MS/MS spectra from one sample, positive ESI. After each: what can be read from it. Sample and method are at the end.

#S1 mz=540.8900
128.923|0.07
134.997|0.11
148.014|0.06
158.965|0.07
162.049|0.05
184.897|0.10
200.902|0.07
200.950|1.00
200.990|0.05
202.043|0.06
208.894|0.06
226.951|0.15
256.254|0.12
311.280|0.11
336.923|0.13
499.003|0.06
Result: Likely inorganic or metal-containing ion. tR 554 s.

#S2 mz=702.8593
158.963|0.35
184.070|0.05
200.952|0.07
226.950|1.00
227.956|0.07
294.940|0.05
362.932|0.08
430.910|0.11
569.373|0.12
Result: Probably not a sample metabolite as such: salt cluster ion, C7H14O21P2Na9+. A better scan would help confirm this. tR 562 s.

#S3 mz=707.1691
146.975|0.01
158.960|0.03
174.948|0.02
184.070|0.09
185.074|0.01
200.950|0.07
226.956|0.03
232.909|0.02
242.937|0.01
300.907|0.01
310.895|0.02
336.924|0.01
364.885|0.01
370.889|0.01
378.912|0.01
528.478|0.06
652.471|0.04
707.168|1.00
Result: Likely siloxane background ion. A better scan would help confirm this. tR 512 s.

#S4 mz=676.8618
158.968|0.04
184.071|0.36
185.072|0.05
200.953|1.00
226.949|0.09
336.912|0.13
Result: Likely inorganic or metal-containing ion. tR 545 s.

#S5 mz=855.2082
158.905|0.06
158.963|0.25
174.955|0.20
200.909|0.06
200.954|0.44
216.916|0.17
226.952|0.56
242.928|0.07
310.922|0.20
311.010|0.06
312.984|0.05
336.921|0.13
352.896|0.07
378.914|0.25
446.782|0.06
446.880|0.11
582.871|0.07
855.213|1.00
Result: Best ion formula, uncertain: C42H40NaO18+. A better scan would help confirm this. Some main peaks are unassigned, so the spectrum may be mixed. tR 559 s.

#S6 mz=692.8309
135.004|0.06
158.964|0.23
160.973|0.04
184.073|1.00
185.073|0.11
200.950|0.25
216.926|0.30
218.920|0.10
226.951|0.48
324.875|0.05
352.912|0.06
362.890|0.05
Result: Likely inorganic or metal-containing ion. tR 535 s.

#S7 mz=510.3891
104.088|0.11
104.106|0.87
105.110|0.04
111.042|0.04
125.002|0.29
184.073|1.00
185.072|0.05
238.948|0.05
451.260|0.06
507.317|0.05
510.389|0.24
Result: Probably LPC O-18:0, C26H56NO6P, as [M+H]+. tR 393 s.
Peaks: 104.106: C5H14NO+; 111.042: C6H7O2+; 184.073: C5H15NO4P+; 510.389: C26H57NO6P+ precursor

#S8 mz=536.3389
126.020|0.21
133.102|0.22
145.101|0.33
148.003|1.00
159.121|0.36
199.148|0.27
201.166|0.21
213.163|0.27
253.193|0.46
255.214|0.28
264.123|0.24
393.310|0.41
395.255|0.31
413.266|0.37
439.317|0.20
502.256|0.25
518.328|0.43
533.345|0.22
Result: Ion C26H51NO8P+, likely [M+H]+ of C26H50NO8P; structure open. A better scan would help confirm this. tR 311 s.
Peaks: 133.102: C10H13+; 145.101: C11H13+; 199.148: C15H19+; 213.163: C16H21+; 264.123: C14H18NO4+; 393.310: C21H46O4P+; 395.255: C19H40O6P+; 413.266: C19H42O7P+; 439.317: C22H48O6P+

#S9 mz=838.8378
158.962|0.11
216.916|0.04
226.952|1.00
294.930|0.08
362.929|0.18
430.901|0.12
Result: Probably not a sample metabolite as such: salt cluster ion, C12H8O20F6Na11+. tR 565 s.

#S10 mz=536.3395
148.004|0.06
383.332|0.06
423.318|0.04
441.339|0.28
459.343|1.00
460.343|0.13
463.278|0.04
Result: Best ion formula, uncertain: C30H50NO5S+. A better scan would help confirm this. tR 326 s.
Peaks: 459.343: C29H47O4+

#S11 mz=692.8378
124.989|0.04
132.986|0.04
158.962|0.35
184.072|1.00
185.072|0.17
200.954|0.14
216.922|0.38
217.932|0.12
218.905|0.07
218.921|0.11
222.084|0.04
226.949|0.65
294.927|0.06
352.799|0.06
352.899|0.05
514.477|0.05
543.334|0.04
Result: Likely inorganic or metal-containing ion. tR 538 s.

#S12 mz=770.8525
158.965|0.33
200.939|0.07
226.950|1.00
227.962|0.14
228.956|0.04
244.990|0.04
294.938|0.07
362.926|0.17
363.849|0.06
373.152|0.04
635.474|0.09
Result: Probably not a sample metabolite as such: salt cluster ion, C11H7O18F6Na10+. tR 550 s.

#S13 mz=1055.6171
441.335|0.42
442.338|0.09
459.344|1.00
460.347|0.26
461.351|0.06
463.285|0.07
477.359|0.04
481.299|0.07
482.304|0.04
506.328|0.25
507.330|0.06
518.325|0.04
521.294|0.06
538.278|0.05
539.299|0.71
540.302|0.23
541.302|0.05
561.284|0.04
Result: Best ion formula, uncertain: C54H96NaO14S2+. tR 323 s.

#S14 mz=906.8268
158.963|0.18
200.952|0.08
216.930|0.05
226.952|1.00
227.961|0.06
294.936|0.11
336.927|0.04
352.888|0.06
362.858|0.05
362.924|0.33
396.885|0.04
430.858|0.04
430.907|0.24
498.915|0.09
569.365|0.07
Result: Probably not a sample metabolite as such: salt cluster ion, C13H13O26Na14+. A better scan would help confirm this. tR 563 s.

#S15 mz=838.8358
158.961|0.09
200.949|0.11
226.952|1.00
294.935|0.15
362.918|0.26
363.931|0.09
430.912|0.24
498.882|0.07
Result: Probably not a sample metabolite as such: salt cluster ion, C9H8O17F12P2Na7+. tR 558 s.

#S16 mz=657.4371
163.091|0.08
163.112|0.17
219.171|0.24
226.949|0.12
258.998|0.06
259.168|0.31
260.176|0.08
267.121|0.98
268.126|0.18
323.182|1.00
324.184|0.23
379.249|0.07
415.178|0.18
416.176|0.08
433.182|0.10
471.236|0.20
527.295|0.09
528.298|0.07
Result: [M+H]+ of C39H60O8; best candidate, uncertain: CC(C)(C)c1cc(CCC(=O)OCC(CO)(CO)COC(=O)CCc2cc(C(C)(C)C)c(O)c(C(C)(C)C)c2)cc(C(C)(C)C)c1O. Likely class: Benzene and substituted derivatives. tR 443 s.
Peaks: 163.112: C11H15O+; 259.168: C17H23O2+; 267.121: C14H19O5+; 323.182: C18H27O5+; 379.249: C22H35O5+; 433.182: C23H29O8+; 471.236: C27H35O7+; 527.295: C31H43O7+
Candidates for C39H60O8 [M+H]+, with the chance of each: CC(C)(C)c1cc(CCC(=O)OCC(CO)(CO)COC(=O)CCc2cc(C(C)(C)C)c(O)c(C(C)(C)C)c2)cc(C(C)(C)C)c1O, p=0.63; CC(C)(C)c1cc(CCC(=O)OCC(C)(COC(=O)CCc2cc(C(C)(C)C)c(O)c(C(C)(C)C)c2)C(O)O)cc(C(C)(C)C)c1O, p=0.07; none of these, p=0.30

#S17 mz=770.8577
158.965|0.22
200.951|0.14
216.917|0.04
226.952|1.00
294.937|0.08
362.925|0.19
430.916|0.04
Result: Probably not a sample metabolite as such: salt cluster ion, C11H7O18F6Na10+. tR 564 s.

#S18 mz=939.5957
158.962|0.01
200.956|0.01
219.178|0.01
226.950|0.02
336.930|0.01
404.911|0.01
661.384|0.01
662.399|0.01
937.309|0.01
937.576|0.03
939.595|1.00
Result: Best ion formula, uncertain: C51H88O13P+. A better scan would help confirm this. tR 517 s.

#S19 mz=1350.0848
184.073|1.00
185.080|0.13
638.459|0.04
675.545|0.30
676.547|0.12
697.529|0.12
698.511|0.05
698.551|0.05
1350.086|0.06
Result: Best ion formula, uncertain: C74H151N4O12P2+. tR 480 s.
Peaks: 184.073: C5H15NO4P+; 1350.086: C74H151N4O12P2+ precursor

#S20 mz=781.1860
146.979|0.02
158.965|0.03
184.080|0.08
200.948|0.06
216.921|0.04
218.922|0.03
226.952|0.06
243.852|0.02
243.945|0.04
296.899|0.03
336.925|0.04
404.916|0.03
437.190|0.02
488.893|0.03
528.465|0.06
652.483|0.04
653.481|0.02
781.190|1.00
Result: Likely siloxane background ion. A better scan would help confirm this. tR 536 s.

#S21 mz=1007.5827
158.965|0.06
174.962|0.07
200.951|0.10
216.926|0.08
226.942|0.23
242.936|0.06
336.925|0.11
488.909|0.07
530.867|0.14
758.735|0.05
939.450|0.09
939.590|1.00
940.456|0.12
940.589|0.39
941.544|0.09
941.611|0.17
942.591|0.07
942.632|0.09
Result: Best ion formula, uncertain: C52H89NaO15P+. Another ion of the same compound would help confirm this. tR 517 s.
Peaks: 200.951: C2HO11+

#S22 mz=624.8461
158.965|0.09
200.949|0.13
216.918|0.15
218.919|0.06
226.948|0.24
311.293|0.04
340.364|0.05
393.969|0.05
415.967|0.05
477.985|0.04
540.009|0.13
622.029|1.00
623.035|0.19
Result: Likely inorganic or metal-containing ion. A better scan would help confirm this. tR 557 s.

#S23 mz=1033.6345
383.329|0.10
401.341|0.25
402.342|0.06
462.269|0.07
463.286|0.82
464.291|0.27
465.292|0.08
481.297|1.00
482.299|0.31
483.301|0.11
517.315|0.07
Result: Best ion formula, uncertain: C54H97O14S2+. Likely class: Steroids and steroid derivatives. tR 320 s.
Peaks: 383.329: C27H43O+

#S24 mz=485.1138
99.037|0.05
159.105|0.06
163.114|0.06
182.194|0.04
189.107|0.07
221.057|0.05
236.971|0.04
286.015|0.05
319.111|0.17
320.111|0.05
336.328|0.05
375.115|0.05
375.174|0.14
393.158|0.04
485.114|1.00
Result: Best ion formula, uncertain: C23H21F3N2NaO3S+. Another ion of the same compound would help confirm this. tR 422 s.

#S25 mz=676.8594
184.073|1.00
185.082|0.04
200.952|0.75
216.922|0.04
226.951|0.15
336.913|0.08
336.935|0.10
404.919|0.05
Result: Likely inorganic or metal-containing ion. A better scan would help confirm this. tR 534 s.

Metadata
Source given for the study: animalia
Acquired on: maXis
Preparation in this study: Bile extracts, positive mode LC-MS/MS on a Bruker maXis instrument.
Material: bile
Method: positive mode LC-MS/MS, maXis
Title: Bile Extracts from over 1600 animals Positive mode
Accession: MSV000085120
